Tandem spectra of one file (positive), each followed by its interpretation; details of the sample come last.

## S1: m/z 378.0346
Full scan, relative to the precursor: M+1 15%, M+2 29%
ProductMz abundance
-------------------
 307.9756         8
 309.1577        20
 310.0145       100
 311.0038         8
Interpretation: Likely inorganic or metal-containing ion. A better scan would help confirm this. Estimated probability 0.78. RT = 161 s CE 35.

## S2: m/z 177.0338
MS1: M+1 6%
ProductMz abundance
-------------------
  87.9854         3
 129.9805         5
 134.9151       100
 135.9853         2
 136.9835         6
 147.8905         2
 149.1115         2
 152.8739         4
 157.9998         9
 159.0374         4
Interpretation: Likely inorganic or metal-containing ion. A better scan would help confirm this. Estimated probability 0.78. RT = 148 s CE 35.

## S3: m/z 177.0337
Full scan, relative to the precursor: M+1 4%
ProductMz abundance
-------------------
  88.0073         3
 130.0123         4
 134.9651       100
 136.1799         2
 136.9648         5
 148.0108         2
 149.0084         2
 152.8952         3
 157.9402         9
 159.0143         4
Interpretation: Likely inorganic or metal-containing ion. Estimated probability 0.80. RT = 152 s CE 35.

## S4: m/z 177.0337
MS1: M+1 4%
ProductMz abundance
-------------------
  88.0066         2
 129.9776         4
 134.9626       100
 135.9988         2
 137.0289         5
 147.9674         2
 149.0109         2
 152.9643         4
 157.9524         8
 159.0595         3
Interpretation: Likely inorganic or metal-containing ion. A better scan would help confirm this. Estimated probability 0.78. RT = 161 s CE 35.

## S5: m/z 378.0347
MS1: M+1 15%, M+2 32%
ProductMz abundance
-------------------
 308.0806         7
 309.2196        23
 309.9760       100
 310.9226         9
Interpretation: Likely inorganic or metal-containing ion. A better scan would help confirm this. Estimated probability 0.78. RT = 147 s CE 35.

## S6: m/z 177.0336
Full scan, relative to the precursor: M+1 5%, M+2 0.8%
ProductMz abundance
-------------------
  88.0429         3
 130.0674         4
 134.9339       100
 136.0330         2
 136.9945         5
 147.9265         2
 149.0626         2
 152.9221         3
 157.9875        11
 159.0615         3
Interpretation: Likely inorganic or metal-containing ion. A better scan would help confirm this. Estimated probability 0.78. RT = 144 s CE 35.

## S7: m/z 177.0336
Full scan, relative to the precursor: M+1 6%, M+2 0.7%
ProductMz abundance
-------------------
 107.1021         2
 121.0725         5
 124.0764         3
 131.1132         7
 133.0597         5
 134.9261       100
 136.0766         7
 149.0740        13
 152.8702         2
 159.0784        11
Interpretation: Likely inorganic or metal-containing ion. A better scan would help confirm this. Estimated probability 0.78. RT = 154 s CE 35.

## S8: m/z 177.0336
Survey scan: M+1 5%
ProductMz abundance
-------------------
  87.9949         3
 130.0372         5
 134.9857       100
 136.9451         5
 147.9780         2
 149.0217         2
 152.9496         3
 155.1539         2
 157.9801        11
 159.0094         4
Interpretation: Likely inorganic or metal-containing ion. A better scan would help confirm this. Estimated probability 0.78. RT = 140 s CE 35.

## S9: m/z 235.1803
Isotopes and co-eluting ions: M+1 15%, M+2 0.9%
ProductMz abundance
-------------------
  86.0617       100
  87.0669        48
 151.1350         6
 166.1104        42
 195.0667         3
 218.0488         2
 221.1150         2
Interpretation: Ion formula probably C14H23N2O+. A better scan would help confirm this. Some main peaks are unassigned, so the spectrum may be mixed. RT = 162 s CE 35.

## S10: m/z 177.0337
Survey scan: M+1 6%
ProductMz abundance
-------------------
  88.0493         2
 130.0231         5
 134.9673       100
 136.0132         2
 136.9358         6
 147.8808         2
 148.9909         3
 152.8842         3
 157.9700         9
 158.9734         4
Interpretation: Likely inorganic or metal-containing ion. A better scan would help confirm this. Estimated probability 0.78. RT = 150 s CE 35.

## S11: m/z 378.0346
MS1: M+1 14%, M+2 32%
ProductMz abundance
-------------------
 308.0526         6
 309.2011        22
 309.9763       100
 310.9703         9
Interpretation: Likely inorganic or metal-containing ion. Estimated probability 0.80. RT = 157 s CE 35.

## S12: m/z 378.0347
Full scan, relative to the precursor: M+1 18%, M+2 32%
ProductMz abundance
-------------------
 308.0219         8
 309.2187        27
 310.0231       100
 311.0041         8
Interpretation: Likely inorganic or metal-containing ion. A better scan would help confirm this. Estimated probability 0.78. RT = 159 s CE 35.

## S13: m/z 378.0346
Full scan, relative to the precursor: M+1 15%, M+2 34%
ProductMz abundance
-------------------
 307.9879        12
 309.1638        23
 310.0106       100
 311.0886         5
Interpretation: Likely inorganic or metal-containing ion. A better scan would help confirm this. Estimated probability 0.78. RT = 163 s CE 35.

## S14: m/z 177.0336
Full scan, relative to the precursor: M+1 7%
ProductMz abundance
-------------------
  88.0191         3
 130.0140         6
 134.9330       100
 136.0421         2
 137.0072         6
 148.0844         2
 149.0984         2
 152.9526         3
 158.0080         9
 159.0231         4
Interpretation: Likely inorganic or metal-containing ion. A better scan would help confirm this. Estimated probability 0.78. RT = 142 s CE 35.

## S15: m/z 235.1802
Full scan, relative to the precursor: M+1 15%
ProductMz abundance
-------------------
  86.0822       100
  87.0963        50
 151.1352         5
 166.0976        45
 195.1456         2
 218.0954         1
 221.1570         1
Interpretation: Ion formula probably C14H23N2O+. A better scan would help confirm this. Some main peaks are unassigned, so the spectrum may be mixed. RT = 158 s CE 35.

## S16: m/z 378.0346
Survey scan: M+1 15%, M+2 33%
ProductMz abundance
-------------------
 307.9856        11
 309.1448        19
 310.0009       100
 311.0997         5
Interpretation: Likely inorganic or metal-containing ion. A better scan would help confirm this. Estimated probability 0.78. RT = 145 s CE 35.

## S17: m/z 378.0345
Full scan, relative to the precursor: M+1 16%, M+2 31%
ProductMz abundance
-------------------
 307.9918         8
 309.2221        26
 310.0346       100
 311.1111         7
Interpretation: Likely inorganic or metal-containing ion. A better scan would help confirm this. Estimated probability 0.78. RT = 149 s CE 35.

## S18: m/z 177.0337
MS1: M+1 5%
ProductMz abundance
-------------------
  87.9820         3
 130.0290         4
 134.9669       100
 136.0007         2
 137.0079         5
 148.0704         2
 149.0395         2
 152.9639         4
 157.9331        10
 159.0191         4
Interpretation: Likely inorganic or metal-containing ion. A better scan would help confirm this. Estimated probability 0.78. RT = 146 s CE 35.

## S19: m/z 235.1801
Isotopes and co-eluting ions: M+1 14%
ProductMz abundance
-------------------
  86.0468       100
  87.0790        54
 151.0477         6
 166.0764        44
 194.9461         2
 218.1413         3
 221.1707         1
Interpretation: Ion formula probably C14H23N2O+. Estimated probability 0.61. RT = 142 s CE 35.
Fragment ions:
  87.0790 C5H11O+

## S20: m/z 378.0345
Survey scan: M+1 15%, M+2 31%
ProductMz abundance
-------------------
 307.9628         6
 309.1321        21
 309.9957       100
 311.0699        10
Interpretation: Likely inorganic or metal-containing ion. A better scan would help confirm this. Estimated probability 0.78. RT = 153 s CE 35.

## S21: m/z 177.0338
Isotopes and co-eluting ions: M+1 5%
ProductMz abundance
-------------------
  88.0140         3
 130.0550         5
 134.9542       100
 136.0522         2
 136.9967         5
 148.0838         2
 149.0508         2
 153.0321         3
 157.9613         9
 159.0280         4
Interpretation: Likely inorganic or metal-containing ion. Estimated probability 0.80. RT = 160 s CE 35.

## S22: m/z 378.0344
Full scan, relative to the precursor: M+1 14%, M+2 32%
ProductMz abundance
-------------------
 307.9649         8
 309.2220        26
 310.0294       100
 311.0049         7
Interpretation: Likely inorganic or metal-containing ion. A better scan would help confirm this. Estimated probability 0.78. RT = 141 s CE 35.

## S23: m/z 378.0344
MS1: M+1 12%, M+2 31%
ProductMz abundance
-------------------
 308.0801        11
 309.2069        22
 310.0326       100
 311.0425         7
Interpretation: Likely inorganic or metal-containing ion. A better scan would help confirm this. Estimated probability 0.78. RT = 143 s CE 35.

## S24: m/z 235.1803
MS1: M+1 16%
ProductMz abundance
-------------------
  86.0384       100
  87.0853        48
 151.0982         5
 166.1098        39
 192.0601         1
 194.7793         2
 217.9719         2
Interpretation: Ion formula probably C14H23N2O+. A better scan would help confirm this. Some main peaks are unassigned, so the spectrum may be mixed. RT = 160 s CE 35.

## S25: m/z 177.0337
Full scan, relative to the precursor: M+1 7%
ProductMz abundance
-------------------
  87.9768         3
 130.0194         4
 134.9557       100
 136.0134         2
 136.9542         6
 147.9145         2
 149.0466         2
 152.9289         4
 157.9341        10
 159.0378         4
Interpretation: Likely inorganic or metal-containing ion. Estimated probability 0.80. RT = 163 s CE 35.

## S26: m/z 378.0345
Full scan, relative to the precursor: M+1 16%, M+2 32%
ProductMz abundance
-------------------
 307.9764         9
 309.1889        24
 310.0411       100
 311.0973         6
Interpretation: Likely inorganic or metal-containing ion. A better scan would help confirm this. Estimated probability 0.78. RT = 155 s CE 35.

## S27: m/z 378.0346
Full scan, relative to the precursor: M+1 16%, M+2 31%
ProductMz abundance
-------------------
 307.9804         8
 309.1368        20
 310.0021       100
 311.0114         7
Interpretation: Likely inorganic or metal-containing ion. A better scan would help confirm this. Estimated probability 0.78. RT = 151 s CE 35.

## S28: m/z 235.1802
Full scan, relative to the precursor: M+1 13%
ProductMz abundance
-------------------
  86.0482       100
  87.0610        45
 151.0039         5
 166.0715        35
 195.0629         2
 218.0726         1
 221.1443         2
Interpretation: Ion formula probably C14H23N2O+. A better scan would help confirm this. Estimated probability 0.69. RT = 164 s CE 35.

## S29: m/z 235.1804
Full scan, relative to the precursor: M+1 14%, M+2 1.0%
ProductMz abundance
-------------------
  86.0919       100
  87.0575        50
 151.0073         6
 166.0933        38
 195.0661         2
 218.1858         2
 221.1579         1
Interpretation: Ion formula probably C14H23N2O+. Some main peaks are unassigned, so the spectrum may be mixed. RT = 148 s CE 35.

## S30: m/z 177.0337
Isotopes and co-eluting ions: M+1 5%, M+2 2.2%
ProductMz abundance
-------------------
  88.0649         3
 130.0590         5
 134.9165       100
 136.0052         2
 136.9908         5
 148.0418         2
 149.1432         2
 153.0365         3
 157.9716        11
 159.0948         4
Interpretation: Likely inorganic or metal-containing ion. A better scan would help confirm this. Estimated probability 0.78. RT = 158 s CE 35.

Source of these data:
Listed for the study as a whole: Jatropha curcas, blank sample
Acquired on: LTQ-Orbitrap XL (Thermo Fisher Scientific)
Sample metadata: dev stage: stage 2; tissue: fruit; organism: Jatropha curcas; isolate: KDRI2022_SE15_JC0002
Dataset: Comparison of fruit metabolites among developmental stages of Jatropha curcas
